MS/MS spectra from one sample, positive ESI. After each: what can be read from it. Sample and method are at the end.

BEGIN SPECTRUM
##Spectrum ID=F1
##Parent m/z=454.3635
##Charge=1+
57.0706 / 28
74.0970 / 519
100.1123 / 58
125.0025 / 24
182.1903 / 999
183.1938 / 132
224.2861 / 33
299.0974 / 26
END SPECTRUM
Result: Tentative formulas, best first: C25H48N3O4+ (66% of fragment height). Top candidate: [M+H]+ of C25H47N3O4. Assuming C25H48N3O4+: fragment formulas: 182.1903 C12H24N+, 100.1123 C6H14N+, 74.0970 C4H12N+. It comes off at 159 s.

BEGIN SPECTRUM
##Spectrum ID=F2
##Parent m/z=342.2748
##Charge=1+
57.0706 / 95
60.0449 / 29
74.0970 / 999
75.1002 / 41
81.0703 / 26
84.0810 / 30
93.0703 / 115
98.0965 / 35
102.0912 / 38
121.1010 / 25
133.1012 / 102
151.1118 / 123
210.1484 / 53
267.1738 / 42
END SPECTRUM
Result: Tentative formulas, best first: C18H36N3O3+ (77% of fragment height). Fragments with one fitting formula: 151.1118 C10H15O+, 93.0703 C7H9+, 74.0970 C4H12N+. It comes off at 168 s.

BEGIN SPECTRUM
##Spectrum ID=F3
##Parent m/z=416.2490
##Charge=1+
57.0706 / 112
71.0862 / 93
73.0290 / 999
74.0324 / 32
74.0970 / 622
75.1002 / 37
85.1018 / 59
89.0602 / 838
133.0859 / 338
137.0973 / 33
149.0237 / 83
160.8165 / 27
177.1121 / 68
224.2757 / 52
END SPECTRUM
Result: Best ion formula, uncertain: C17H38NO10+. It comes off at 148 s.
Peaks: 177.1121 C8H17O4+; 149.0237 C8H5O3+; 89.0602 C4H9O2+; 85.1018 C6H13+; 73.0290 C3H5O2+; 71.0862 C5H11+; 57.0706 C4H9+

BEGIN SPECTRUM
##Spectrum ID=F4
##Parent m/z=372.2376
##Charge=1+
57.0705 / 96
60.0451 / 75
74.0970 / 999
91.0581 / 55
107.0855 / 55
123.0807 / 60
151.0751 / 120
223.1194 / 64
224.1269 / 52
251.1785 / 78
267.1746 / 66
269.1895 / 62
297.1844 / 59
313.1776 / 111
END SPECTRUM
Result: Best ion formula, uncertain: C19H34NO6+. This ion alone may not settle the call. It comes off at 161 s.
Peaks: 151.0751 C9H11O2+; 123.0807 C8H11O+; 107.0855 C8H11+; 74.0970 C4H12N+; 60.0451 C2H6NO+; 57.0705 C4H9+

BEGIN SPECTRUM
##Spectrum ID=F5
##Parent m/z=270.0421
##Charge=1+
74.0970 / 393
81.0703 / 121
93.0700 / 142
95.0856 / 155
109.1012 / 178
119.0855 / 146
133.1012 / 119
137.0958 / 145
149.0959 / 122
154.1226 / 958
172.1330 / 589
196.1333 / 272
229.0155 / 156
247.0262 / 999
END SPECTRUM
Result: Fragments with one fitting formula: 119.0855 C9H11+, 95.0856 C7H11+, 93.0700 C7H9+, 81.0703 C6H9+. It comes off at 155 s.

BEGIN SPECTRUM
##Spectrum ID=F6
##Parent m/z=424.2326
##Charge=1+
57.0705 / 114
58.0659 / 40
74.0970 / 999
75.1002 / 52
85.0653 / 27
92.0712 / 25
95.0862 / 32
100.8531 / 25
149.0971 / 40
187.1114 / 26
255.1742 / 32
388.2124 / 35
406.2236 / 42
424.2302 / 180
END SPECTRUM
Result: Best ion formula, uncertain: C22H34NO7+. It comes off at 166 s.
Peaks: 424.2302 C22H34NO7+ (precursor); 406.2236 C22H32NO6+ loss of H2O; 74.0970 C4H12N+; 57.0705 C4H9+

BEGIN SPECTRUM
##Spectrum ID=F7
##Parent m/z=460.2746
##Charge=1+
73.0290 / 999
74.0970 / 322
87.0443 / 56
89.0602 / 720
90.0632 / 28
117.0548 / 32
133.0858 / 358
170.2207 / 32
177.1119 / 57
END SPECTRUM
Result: Composition C19H42NO11+; not identified further. Class: Carboxylic acids and derivatives. A better scan would help confirm this. It comes off at 161 s.
Peaks: 177.1119 C8H17O4+; 89.0602 C4H9O2+; 87.0443 C4H7O2+; 73.0290 C3H5O2+

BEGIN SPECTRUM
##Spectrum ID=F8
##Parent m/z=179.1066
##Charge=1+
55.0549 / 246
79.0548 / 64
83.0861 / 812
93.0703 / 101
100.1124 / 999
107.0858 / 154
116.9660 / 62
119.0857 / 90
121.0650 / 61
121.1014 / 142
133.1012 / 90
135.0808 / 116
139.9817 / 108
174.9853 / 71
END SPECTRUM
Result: Composition C11H15O2+; not identified further. It comes off at 167 s.
Peaks: 135.0808 C9H11O+ loss of C2H4O; 121.0650 C8H9O+ loss of C3H6O; 119.0857 C9H11+ loss of C2H4O2; 107.0858 C8H11+ loss of C3H4O2; 93.0703 C7H9+ loss of C4H6O2; 83.0861 C6H11+ loss of C5H4O2; 79.0548 C6H7+; 55.0549 C4H7+

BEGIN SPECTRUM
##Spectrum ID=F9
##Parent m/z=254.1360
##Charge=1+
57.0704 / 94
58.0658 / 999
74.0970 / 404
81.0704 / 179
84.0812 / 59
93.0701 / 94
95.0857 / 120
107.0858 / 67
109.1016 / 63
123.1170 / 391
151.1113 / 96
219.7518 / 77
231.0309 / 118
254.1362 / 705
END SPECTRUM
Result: Best ion formula, uncertain: C11H21NNaO4+. This ion alone may not settle the call. It comes off at 145 s.
Peaks: 254.1362 C11H21NNaO4+ (precursor); 151.1113 C10H15O+; 109.1016 C8H13+; 107.0858 C8H11+; 95.0857 C7H11+; 93.0701 C7H9+; 84.0812 C5H10N+; 81.0704 C6H9+; 74.0970 C4H12N+; 58.0658 C3H8N+; 57.0704 C4H9+

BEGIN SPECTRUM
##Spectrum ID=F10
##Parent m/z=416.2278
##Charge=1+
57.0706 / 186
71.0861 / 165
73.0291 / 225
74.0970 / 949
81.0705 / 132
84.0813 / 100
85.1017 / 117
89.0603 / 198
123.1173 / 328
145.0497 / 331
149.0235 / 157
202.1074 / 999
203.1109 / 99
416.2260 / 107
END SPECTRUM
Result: Best ion formula, uncertain: C20H34NO8+. It comes off at 145 s.
Peaks: 416.2260 C20H34NO8+ (precursor); 202.1074 C9H16NO4+; 149.0235 C8H5O3+; 145.0497 C6H9O4+; 89.0603 C4H9O2+; 85.1017 C6H13+; 84.0813 C5H10N+; 81.0705 C6H9+; 74.0970 C4H12N+; 73.0291 C3H5O2+; 71.0861 C5H11+; 57.0706 C4H9+

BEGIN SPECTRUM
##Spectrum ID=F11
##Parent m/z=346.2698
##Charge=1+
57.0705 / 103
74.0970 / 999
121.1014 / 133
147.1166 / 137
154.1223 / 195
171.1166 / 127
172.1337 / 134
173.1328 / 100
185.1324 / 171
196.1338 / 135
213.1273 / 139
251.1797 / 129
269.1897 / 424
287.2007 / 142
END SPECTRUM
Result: Fragments with one fitting formula: 172.1337 C9H18NO2+, 74.0970 C4H12N+. It comes off at 141 s.

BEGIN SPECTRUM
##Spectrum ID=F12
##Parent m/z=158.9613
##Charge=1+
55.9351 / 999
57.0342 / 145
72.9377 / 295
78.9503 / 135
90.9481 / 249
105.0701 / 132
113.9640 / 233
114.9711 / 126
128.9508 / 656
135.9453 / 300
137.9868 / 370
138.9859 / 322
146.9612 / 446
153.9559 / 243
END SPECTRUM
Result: Likely inorganic or metal-containing ion. It comes off at 149 s.

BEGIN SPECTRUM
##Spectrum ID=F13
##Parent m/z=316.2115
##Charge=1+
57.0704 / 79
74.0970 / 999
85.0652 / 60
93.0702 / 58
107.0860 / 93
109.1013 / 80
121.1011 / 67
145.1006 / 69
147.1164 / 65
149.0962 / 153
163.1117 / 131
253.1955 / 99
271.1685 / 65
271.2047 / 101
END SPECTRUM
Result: Best ion formula, uncertain: C16H30NO5+. It comes off at 168 s.
Peaks: 163.1117 C11H15O+; 109.1013 C8H13+; 107.0860 C8H11+; 93.0702 C7H9+; 85.0652 C5H9O+; 57.0704 C4H9+

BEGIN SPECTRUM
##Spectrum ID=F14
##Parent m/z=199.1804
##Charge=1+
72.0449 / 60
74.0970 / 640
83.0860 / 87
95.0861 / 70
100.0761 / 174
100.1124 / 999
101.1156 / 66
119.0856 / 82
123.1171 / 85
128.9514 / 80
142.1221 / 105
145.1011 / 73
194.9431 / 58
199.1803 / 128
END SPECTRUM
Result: Best ion formula, uncertain: C11H23N2O+. It comes off at 156 s.
Peaks: 199.1803 C11H23N2O+ (precursor); 142.1221 C8H16NO+ loss of C3H7N; 100.1124 C6H14N+ loss of C5H9NO; 100.0761 C5H10NO+ loss of C6H13N; 95.0861 C7H11+; 83.0860 C6H11+; 74.0970 C4H12N+; 72.0449 C3H6NO+

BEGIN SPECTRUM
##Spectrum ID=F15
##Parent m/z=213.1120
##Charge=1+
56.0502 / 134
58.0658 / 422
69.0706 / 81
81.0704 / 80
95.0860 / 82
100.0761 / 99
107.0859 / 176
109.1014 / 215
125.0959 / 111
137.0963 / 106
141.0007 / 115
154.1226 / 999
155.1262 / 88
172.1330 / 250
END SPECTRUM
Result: Best ion formula, uncertain: C11H17O4+. Some main peaks are unassigned, so the spectrum may be mixed. It comes off at 156 s.

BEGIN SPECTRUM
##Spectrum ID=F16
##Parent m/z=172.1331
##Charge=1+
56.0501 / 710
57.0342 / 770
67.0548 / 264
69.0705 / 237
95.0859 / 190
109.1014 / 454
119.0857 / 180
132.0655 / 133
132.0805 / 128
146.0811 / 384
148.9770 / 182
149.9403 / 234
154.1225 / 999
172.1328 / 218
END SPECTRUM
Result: C9H18NO2+; most likely C9H17NO2 as [M+H]+. No structure assigned. It comes off at 160 s.
Peaks: 172.1328 C9H18NO2+ (precursor); 154.1225 C9H16NO+ loss of H2O; 119.0857 C9H11+ loss of 2 H2O + NH3; 109.1014 C8H13+ loss of CH5NO2; 95.0859 C7H11+ loss of C2H7NO2; 69.0705 C5H9+; 67.0548 C5H7+; 57.0342 C3H5O+; 56.0501 C3H6N+

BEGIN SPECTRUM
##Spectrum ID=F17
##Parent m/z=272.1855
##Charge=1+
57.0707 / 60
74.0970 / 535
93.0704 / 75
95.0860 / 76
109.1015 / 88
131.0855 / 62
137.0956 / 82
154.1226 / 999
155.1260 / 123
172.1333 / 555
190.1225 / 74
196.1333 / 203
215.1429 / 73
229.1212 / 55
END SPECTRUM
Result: Tentatively CC(C)(C)OC(=O)NCC1(CC(=O)O)CCCCC1 (C14H25NO4, [M+H]+). It comes off at 144 s.
Candidates for C14H25NO4 [M+H]+, with the chance of each: CC(C)(C)OC(=O)NCC1(CC(=O)O)CCCCC1 (63%); something else (37%)
Peaks: 196.1333 C11H18NO2+ loss of C3H8O2; 190.1225 C12H16NO+ loss of C2H10O3; 172.1333 C9H18NO2+; 154.1226 C9H16NO+; 137.0956 C9H13O+; 109.1015 C8H13+; 95.0860 C7H11+; 93.0704 C7H9+; 74.0970 C4H12N+; 57.0707 C4H9+

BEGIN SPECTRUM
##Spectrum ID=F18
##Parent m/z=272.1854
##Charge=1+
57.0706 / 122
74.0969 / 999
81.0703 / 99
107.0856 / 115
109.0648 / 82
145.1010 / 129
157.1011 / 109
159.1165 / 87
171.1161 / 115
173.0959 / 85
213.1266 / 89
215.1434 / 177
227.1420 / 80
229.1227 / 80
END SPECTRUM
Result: Best ion formula, uncertain: C14H26NO4+. It comes off at 167 s.
Peaks: 173.0959 C12H13O+ loss of C2H13NO3; 171.1161 C13H15+; 157.1011 C12H13+; 109.0648 C7H9O+; 107.0856 C8H11+; 81.0703 C6H9+; 57.0706 C4H9+

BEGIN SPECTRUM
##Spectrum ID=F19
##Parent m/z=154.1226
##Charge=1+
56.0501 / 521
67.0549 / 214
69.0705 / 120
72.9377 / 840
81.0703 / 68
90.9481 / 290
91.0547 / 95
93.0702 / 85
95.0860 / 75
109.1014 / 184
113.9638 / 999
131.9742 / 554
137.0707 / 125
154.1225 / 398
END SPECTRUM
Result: Composition C9H16NO+; not identified further. Some main peaks are unassigned, so the spectrum may be mixed. It comes off at 159 s.

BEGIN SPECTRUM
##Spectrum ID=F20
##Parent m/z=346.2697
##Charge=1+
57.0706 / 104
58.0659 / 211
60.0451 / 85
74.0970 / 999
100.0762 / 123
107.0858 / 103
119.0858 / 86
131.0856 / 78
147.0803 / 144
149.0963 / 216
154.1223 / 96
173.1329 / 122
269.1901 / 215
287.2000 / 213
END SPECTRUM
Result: Tentative formulas, best first: C17H36N3O4+ (51% of fragment height). Fragments with one fitting formula: 119.0858 C9H11+, 107.0858 C8H11+, 100.0762 C5H10NO+. It comes off at 164 s.

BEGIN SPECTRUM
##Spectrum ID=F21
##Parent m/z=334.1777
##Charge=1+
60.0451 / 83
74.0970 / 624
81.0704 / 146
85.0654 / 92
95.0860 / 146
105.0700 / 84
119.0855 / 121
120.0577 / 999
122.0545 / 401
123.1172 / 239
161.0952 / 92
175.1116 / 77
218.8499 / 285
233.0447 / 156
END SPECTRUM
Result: C16H29ClNO4+; most likely C16H28ClNO4 as [M+H]+. No structure assigned. A better scan would help confirm this. It comes off at 143 s.
Candidates for C16H28ClNO4 [M+H]+, with the chance of each: CC1(C)CC(OC(=O)CCCC(=O)O)CC(C)(C)N1CCCl (in silico) (10%); something else (90%)
Peaks: 175.1116 C12H15O+; 120.0577 C5H11ClN+; 119.0855 C9H11+; 105.0700 C8H9+; 95.0860 C7H11+; 85.0654 C5H9O+; 81.0704 C6H9+; 74.0970 C4H12N+; 60.0451 C2H6NO+

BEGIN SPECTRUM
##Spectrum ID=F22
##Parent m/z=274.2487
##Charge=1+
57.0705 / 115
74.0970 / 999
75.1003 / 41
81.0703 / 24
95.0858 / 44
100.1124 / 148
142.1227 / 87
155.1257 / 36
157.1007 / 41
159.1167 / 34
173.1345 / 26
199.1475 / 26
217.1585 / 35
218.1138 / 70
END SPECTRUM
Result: Tentative formulas, best first: C14H32N3O2+ (52% of fragment height). Fragments with one fitting formula: 142.1227 C8H16NO+, 100.1124 C6H14N+, 74.0970 C4H12N+. It comes off at 155 s.

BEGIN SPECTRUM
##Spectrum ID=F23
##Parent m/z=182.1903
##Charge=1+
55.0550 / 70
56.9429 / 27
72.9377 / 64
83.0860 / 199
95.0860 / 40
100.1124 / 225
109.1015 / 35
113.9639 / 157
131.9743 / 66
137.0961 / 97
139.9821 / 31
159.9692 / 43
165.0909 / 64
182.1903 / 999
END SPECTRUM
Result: Composition C12H24N+; not identified further. It comes off at 170 s.

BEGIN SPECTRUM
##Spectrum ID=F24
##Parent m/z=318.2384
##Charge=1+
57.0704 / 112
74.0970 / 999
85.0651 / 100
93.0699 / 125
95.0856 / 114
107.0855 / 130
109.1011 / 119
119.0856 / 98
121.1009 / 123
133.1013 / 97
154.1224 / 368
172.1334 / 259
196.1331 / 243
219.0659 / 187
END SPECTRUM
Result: Fragments with one fitting formula: 172.1334 C9H18NO2+, 109.1011 C8H13+, 107.0855 C8H11+, 95.0856 C7H11+, 93.0699 C7H9+, 85.0651 C5H9O+, 74.0970 C4H12N+, 57.0704 C4H9+. It comes off at 162 s.

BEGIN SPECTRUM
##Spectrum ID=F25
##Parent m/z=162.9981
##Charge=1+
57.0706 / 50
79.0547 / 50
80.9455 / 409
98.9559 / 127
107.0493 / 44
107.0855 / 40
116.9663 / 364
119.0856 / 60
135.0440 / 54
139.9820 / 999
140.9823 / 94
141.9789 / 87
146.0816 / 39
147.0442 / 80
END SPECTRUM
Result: Likely inorganic or metal-containing ion. It comes off at 153 s.

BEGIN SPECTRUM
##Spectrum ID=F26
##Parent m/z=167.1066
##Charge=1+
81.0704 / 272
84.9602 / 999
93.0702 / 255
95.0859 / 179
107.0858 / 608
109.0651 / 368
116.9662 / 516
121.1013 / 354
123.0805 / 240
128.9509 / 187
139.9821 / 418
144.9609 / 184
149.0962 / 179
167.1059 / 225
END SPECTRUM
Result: C10H15O2+; most likely C10H14O2 as [M+H]+. No structure assigned. It comes off at 161 s.
Peaks: 167.1059 C10H15O2+ (precursor); 123.0805 C8H11O+ loss of C2H4O; 109.0651 C7H9O+ loss of C3H6O; 107.0858 C8H11+ loss of C2H4O2; 95.0859 C7H11+ loss of C3H4O2; 93.0702 C7H9+ loss of C3H6O2; 81.0704 C6H9+ loss of C4H6O2

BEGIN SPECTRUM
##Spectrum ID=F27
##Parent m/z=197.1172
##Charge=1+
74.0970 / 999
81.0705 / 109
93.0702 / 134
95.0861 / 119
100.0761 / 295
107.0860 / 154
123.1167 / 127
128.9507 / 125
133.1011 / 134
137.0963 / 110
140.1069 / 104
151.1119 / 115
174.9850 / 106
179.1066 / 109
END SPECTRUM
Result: Composition C11H17O3+; not identified further. Some main peaks are unassigned, so the spectrum may be mixed. It comes off at 153 s.

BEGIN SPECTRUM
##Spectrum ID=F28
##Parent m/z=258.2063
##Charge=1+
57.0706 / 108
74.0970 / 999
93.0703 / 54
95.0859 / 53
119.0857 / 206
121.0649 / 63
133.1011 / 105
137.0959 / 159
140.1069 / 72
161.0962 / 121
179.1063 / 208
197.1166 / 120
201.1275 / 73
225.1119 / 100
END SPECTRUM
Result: Best ion formula, uncertain: C14H28NO3+. It comes off at 149 s.
Peaks: 137.0959 C9H13O+; 121.0649 C8H9O+; 119.0857 C9H11+; 95.0859 C7H11+; 93.0703 C7H9+; 57.0706 C4H9+

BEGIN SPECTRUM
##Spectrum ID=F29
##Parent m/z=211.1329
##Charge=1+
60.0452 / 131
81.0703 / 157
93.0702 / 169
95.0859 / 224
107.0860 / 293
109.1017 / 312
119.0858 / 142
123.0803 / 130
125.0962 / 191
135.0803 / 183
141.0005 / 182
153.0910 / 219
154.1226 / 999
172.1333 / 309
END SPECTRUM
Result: C12H19O3+; most likely C12H18O3 as [M+H]+. No structure assigned. It comes off at 151 s.
Peaks: 153.0910 C9H13O2+ loss of C3H6O; 135.0803 C9H11O+ loss of C3H8O2; 125.0962 C8H13O+ loss of C4H6O2; 123.0803 C8H11O+ loss of C4H8O2; 119.0858 C9H11+ loss of C3H8O3; 109.1017 C8H13+; 107.0860 C8H11+; 95.0859 C7H11+; 93.0702 C7H9+; 81.0703 C6H9+

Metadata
Source given for the study: environmental samples
MS platform: Q Exactive HF
Preparation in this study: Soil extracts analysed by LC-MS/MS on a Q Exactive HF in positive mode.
Setting: forest
Material: forest soil
Method: positive mode LC-MS/MS, Q Exactive HF
Study: Tuebingen Forest Soil Meta-Metabolome
Keywords: Soil, Meta-Metabolome
Repository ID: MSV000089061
